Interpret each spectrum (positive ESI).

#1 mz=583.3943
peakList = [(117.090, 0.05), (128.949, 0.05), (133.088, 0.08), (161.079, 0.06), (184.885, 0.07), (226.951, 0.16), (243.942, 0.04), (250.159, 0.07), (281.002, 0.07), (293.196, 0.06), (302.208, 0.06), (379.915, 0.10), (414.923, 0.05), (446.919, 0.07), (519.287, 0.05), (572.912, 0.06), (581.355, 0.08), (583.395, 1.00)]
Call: Best ion formula, uncertain: C34H56NaO6+. This ion alone may not settle the call. tR 429 s.

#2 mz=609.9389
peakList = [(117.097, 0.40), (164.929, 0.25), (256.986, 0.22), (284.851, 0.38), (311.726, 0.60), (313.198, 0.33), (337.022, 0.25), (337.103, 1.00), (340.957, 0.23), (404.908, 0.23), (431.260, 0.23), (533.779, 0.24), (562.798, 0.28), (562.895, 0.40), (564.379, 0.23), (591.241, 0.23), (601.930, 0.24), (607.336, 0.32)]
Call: Reads as inorganic or metal-containing ion. (p = 0.65). tR 444 s.

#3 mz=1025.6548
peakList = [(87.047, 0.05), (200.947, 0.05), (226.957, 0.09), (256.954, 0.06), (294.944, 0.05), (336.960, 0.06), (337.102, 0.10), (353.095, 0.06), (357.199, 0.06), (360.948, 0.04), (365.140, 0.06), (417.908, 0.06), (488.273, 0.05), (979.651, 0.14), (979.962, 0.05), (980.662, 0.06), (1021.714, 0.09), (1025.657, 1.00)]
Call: Neutral losses: CH2O2 to 979.651. tR 446 s.

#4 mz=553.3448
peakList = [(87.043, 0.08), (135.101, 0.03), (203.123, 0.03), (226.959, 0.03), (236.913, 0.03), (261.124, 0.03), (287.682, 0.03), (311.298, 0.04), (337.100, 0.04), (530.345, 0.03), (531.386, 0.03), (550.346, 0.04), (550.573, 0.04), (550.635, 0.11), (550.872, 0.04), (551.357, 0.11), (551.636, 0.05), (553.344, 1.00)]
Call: Fragments with one fitting formula: 135.101 C6H15O3+, 87.043 C4H7O2+. tR 459 s.

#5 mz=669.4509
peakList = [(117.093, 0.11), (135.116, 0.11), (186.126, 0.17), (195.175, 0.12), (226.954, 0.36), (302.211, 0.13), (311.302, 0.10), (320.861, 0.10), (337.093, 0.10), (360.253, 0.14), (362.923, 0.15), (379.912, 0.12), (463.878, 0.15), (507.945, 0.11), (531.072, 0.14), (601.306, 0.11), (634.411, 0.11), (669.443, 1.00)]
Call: Neutral losses: H2O + NH3 to 634.411. Fragments with one fitting formula: 135.116 C10H15+. tR 472 s.

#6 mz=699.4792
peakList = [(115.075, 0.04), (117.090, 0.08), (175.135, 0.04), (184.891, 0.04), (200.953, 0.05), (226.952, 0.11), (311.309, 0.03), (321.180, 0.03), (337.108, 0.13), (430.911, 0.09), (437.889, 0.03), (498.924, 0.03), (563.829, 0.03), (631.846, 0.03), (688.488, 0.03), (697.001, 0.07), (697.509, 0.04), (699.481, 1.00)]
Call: Best ion formula, uncertain: C40H68NaO8+. This ion alone may not settle the call. tR 476 s.

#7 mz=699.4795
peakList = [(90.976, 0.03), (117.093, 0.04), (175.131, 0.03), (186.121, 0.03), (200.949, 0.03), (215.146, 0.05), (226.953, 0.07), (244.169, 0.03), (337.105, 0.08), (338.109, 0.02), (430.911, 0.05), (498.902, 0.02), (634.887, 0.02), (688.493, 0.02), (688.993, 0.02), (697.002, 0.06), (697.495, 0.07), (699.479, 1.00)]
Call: Best ion formula, uncertain: C40H68NaO8+. This ion alone may not settle the call. tR 477 s.

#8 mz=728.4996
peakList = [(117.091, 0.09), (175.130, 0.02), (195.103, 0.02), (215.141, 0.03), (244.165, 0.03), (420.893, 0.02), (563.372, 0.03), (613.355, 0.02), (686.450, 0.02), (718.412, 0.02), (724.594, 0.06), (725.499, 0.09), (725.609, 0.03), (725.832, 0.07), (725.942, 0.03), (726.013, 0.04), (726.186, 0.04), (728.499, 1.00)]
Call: Neutral losses: C3H6 to 686.450. Fragments with one fitting formula: 117.091 C6H13O2+. tR 487 s.

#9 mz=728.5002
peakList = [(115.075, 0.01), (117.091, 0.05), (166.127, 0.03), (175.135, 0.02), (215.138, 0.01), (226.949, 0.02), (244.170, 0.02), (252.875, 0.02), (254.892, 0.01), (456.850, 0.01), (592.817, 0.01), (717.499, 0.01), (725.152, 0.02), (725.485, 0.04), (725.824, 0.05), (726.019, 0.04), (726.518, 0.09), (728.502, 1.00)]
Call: Fragments with one fitting formula: 117.091 C6H13O2+, 115.075 C6H11O2+. tR 489 s.

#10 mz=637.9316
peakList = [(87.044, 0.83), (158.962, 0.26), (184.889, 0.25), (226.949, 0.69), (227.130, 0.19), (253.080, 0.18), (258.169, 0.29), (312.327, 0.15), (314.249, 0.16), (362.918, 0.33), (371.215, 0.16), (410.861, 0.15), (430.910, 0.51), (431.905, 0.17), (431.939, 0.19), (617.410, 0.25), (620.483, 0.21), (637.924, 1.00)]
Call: Fragments with one fitting formula: 87.044 C4H7O2+. tR 489 s.

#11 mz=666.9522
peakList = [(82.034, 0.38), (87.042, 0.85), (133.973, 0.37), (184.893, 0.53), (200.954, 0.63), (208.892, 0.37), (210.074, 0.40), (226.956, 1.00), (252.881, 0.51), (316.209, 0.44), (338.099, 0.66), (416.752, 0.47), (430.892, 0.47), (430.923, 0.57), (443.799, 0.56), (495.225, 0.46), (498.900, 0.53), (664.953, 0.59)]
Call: Reads as inorganic or metal-containing ion. (p = 0.65). tR 494 s.

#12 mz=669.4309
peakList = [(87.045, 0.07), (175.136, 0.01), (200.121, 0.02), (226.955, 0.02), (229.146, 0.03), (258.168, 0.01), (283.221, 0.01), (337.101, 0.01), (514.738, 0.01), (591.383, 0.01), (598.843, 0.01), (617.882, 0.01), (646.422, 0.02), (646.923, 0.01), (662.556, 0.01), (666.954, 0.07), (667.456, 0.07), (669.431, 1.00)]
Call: Neutral losses: C6H6 to 591.383. Fragments with one fitting formula: 87.045 C4H7O2+. tR 498 s.

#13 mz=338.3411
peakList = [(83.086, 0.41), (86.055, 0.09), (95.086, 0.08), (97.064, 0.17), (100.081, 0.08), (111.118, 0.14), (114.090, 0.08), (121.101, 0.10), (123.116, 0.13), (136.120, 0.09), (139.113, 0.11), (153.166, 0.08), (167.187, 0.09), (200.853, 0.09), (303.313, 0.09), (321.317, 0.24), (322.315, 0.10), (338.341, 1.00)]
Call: Probably FA 22:1 amide, C22H43NO, as [M+H]+. tR 498 s.

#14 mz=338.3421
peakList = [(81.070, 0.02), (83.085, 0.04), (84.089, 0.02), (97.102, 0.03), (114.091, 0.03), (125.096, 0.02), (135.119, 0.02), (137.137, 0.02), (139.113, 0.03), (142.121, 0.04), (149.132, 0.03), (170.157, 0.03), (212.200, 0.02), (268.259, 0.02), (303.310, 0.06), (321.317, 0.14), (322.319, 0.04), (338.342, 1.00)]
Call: Ion formula C22H44NO+; adduct and structure open. tR 498 s.

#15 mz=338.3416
peakList = [(81.070, 0.03, "C6H9+"), (83.086, 0.08, "C6H11+"), (86.060, 0.03, "C4H8NO+"), (95.084, 0.04, "C7H11+"), (97.065, 0.03, "C6H9O+"), (97.100, 0.04, "C7H13+"), (100.074, 0.04), (109.105, 0.03), (111.081, 0.03, "C7H11O+"), (111.116, 0.03, "C8H15+"), (114.092, 0.04, "C6H12NO+"), (135.116, 0.03, "C10H15+"), (153.126, 0.02), (254.253, 0.02), (303.306, 0.06), (321.315, 0.18, "C22H41O+ (NH3 lost)"), (322.316, 0.04), (338.341, 1.00, "C22H44NO+ (precursor)")]
Call: Probably FA 22:1 amide, C22H43NO, as [M+H]+. (p = 0.74). tR 499 s.

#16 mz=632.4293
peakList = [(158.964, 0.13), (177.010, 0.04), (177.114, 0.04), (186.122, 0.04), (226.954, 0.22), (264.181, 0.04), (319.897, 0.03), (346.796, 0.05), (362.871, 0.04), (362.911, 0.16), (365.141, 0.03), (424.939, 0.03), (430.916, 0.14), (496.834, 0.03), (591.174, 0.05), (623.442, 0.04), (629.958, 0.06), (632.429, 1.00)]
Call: Best ion formula, uncertain: C33H63NO8P+. This scan alone may not settle the call. tR 500 s.

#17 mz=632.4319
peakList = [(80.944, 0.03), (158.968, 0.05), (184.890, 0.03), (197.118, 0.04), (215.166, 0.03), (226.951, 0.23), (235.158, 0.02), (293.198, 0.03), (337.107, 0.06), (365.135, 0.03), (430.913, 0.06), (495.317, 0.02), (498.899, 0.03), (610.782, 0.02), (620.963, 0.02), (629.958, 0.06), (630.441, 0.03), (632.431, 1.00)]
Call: Best ion formula, uncertain: C33H63NO8P+. This scan alone may not settle the call. tR 501 s.

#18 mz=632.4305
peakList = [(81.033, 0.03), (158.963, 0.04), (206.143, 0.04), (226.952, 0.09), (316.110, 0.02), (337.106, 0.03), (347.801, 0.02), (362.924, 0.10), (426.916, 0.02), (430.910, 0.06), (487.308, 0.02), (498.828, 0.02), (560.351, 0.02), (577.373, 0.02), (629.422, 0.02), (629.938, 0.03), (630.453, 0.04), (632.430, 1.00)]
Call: Best ion formula, uncertain: C33H63NO8P+. This scan alone may not settle the call. tR 502 s.

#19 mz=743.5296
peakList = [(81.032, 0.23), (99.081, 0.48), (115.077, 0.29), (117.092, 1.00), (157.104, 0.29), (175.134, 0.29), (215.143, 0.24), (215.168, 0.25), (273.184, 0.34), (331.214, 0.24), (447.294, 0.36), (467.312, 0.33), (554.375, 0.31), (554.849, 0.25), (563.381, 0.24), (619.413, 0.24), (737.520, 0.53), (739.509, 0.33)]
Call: Fragments with one fitting formula: 117.092 C6H13O2+, 99.081 C6H11O+. tR 504 s.

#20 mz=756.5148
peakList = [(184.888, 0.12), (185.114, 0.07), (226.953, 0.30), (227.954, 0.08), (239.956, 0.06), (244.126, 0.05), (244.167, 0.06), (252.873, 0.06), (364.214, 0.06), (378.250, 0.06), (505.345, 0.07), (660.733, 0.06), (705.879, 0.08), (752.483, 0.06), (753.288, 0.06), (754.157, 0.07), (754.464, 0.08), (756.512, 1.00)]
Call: Best ion formula, uncertain: C41H75NO9P+. This scan alone may not settle the call. tR 506 s.

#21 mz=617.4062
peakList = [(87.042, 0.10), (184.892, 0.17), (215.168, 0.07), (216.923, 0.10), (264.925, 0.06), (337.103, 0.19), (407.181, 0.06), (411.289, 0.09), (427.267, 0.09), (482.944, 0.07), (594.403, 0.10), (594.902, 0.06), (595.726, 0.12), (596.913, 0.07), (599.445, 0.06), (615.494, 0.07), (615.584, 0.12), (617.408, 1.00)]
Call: Best ion formula, uncertain: C36H57O8+. This scan alone may not settle the call. tR 507 s.

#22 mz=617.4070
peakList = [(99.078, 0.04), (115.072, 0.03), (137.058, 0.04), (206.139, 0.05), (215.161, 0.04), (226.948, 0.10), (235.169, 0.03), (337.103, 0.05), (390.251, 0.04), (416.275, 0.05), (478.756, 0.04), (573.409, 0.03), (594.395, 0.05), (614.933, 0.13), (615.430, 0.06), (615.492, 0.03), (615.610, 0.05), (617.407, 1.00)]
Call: Best ion formula, uncertain: C36H57O8+. This scan alone may not settle the call. tR 507 s.

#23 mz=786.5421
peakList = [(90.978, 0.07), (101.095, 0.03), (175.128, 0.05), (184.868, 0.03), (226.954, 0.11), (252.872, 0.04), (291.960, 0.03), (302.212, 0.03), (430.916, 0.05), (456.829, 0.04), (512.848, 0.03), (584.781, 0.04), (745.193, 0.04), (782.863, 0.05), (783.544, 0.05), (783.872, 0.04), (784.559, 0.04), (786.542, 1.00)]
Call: Best ion formula, uncertain: C46H77NO7P+. This scan alone may not settle the call. tR 508 s.

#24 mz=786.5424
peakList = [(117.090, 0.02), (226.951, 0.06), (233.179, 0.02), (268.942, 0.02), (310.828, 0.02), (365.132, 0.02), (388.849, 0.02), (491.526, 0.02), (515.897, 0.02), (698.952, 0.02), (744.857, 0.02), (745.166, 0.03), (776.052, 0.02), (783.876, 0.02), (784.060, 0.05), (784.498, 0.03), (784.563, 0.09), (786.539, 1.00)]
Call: Best ion formula, uncertain: C46H77NO7P+. This scan alone may not settle the call. tR 509 s.

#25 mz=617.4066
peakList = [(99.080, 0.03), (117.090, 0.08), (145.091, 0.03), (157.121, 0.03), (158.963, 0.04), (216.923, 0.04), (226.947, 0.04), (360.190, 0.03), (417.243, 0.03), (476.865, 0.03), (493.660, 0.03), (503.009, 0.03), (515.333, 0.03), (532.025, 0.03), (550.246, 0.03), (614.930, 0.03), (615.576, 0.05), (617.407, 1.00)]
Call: Best ion formula, uncertain: C36H57O8+. This scan alone may not settle the call. tR 509 s.

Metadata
MS platform: maXis
This injection: run type: blank
Study: Danone fermentation study
